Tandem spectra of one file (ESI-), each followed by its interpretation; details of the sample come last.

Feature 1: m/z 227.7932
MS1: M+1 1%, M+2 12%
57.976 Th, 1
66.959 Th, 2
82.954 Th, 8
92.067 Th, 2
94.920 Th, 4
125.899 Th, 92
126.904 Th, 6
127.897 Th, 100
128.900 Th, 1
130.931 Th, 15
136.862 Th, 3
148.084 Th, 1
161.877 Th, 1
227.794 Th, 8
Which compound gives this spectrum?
Likely inorganic or metal-containing ion. Retention time: 100 s. Collision energy 77.

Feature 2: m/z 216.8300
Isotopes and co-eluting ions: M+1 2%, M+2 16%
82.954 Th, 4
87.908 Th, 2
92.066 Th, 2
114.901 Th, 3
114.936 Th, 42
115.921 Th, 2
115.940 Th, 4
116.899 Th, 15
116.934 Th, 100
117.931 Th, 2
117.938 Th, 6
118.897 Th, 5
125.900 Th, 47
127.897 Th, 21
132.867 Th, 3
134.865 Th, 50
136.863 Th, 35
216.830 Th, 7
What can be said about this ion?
Likely inorganic or metal-containing ion. Retention time: 100 s. Collision energy 77.

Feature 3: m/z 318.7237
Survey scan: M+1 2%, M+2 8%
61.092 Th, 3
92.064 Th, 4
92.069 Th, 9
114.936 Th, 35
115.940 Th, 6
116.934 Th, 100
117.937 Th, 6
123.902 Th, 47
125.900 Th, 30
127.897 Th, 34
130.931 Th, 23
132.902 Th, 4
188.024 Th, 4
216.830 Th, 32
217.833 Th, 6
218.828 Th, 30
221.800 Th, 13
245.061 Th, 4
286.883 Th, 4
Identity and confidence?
Likely inorganic or metal-containing ion. Retention time: 101 s. Collision energy 77.

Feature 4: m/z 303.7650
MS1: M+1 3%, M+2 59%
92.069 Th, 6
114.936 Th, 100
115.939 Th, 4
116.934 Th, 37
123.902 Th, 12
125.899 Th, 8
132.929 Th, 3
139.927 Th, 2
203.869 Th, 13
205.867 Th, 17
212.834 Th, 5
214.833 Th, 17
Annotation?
Likely inorganic or metal-containing ion. Retention time: 101 s. Collision energy 77.

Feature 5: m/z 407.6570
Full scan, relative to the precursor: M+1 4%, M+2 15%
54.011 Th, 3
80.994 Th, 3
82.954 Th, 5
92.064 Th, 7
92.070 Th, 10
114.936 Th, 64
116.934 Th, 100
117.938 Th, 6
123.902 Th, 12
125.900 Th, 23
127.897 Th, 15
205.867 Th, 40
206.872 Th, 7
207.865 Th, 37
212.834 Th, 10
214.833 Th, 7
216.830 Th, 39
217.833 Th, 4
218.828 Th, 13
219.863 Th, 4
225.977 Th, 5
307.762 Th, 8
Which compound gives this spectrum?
Likely inorganic or metal-containing ion. Retention time: 101 s. Collision energy 77.

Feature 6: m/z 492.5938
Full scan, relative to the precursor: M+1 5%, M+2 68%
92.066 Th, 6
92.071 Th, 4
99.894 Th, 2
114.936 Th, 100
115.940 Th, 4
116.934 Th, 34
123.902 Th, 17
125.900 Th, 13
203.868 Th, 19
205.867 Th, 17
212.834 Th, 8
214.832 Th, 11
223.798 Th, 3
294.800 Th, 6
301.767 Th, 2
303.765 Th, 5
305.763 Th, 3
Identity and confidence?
Likely inorganic or metal-containing ion. Retention time: 101 s. Collision energy 77.

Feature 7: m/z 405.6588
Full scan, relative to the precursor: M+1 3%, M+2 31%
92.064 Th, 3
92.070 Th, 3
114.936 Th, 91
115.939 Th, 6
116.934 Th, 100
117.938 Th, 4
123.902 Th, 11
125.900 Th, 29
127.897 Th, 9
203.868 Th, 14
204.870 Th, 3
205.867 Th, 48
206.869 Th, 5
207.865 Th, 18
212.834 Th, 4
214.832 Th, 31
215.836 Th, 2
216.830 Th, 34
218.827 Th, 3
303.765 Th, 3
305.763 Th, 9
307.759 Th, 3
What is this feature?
Likely inorganic or metal-containing ion. Retention time: 101 s. Collision energy 77.

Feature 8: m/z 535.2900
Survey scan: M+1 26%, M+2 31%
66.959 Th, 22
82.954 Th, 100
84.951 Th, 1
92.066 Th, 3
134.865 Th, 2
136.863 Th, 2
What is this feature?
Candidate ion formulas, none certain: C24H44ClN4O7- 0.17. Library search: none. Retention time: 102 s. Collision energy 77.

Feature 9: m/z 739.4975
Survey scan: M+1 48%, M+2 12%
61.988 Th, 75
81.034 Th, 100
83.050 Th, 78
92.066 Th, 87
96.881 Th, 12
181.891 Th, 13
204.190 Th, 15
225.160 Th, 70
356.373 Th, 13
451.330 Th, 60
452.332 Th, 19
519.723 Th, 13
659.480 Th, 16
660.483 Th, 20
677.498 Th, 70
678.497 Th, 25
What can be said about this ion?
No confident formula. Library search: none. Retention time: 102 s. Collision energy 77.

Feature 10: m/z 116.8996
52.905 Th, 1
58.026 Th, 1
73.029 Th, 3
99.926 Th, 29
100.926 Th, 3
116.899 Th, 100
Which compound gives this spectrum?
Likely inorganic or metal-containing ion. Retention time: 103 s. Collision energy 77.

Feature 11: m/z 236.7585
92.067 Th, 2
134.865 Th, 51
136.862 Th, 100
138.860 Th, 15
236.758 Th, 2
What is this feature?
Likely inorganic or metal-containing ion. Retention time: 104 s. Collision energy 77.

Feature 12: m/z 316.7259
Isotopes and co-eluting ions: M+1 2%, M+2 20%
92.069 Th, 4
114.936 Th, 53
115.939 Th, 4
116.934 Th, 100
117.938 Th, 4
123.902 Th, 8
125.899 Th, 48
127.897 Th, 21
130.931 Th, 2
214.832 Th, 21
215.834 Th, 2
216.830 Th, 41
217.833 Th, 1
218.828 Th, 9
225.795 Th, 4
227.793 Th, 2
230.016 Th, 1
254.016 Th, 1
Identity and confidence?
Likely inorganic or metal-containing ion. Retention time: 105 s. Collision energy 77.

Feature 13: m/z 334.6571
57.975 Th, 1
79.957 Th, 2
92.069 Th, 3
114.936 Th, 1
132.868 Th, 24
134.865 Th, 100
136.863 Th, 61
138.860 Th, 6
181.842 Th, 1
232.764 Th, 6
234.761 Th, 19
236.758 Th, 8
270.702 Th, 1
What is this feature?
Likely inorganic or metal-containing ion. Retention time: 105 s. Collision energy 77.

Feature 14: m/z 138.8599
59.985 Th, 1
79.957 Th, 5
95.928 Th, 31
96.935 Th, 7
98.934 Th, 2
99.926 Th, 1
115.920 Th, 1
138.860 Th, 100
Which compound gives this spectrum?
Likely inorganic or metal-containing ion. Retention time: 107 s. Collision energy 77.

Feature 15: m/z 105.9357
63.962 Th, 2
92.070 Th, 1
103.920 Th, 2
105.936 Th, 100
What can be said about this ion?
Likely inorganic or metal-containing ion. Retention time: 107 s. Collision energy 77.

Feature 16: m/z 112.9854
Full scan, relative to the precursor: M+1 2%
68.996 Th, 100 CF3- (CO2 lost)
69.999 Th, 1
92.066 Th, 2
95.928 Th, 2
96.935 Th, 2
112.985 Th, 3 precursor
Identity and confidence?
[M-H]- of C2HF3O2, probably Trifluoroacetic acid, O=C(O)C(F)(F)F. Likely class: Carboxylic acids and derivatives. Retention time: 108 s. Collision energy 77.
Possible structures for C2HF3O2 [M-H]- (probability): Trifluoroacetic acid, O=C(O)C(F)(F)F 77%; other 23%

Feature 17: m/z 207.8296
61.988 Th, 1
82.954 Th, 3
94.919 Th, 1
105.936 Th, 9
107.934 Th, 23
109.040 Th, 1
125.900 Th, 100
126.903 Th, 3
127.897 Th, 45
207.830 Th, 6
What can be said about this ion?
Likely inorganic or metal-containing ion. Retention time: 108 s. Collision energy 77.

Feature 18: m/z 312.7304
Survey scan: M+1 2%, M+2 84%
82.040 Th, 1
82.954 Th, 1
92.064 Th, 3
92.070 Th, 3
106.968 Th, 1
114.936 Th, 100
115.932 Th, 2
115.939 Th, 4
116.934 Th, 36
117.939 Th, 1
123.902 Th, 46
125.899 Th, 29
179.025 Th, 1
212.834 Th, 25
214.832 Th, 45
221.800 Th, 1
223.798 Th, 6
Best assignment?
Likely inorganic or metal-containing ion. Retention time: 109 s. Collision energy 77.

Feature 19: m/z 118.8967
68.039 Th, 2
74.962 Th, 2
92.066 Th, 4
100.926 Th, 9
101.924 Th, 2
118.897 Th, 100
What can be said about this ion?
Likely inorganic or metal-containing ion. Retention time: 111 s. Collision energy 77.

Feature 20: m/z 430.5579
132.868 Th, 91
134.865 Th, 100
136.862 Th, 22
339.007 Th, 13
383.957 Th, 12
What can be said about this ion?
Likely inorganic or metal-containing ion. Retention time: 122 s. Collision energy 77.

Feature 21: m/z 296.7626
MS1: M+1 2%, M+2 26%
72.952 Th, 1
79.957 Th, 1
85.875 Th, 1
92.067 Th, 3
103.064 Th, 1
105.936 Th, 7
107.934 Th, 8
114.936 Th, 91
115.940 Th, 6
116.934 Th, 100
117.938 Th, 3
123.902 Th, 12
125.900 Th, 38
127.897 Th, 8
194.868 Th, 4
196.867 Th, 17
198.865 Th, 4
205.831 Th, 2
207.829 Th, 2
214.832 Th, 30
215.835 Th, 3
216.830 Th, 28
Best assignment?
Likely inorganic or metal-containing ion. Retention time: 124 s. Collision energy 77.

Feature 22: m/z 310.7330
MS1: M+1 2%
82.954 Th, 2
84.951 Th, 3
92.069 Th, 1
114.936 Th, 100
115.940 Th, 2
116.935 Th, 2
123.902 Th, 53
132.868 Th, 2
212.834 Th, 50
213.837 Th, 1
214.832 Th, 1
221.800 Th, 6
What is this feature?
Likely inorganic or metal-containing ion. Retention time: 125 s. Collision energy 77.

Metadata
MS platform: Thermo Q Exactive Orbitrap
Method: MS/MS negative mode
Run type: pooled QC
Sample metadata: material: Cultured cells; chromatography: HILIC; SeQuant ZIC-pHILIC (150 x 4.2 mm, 5 um)
Title: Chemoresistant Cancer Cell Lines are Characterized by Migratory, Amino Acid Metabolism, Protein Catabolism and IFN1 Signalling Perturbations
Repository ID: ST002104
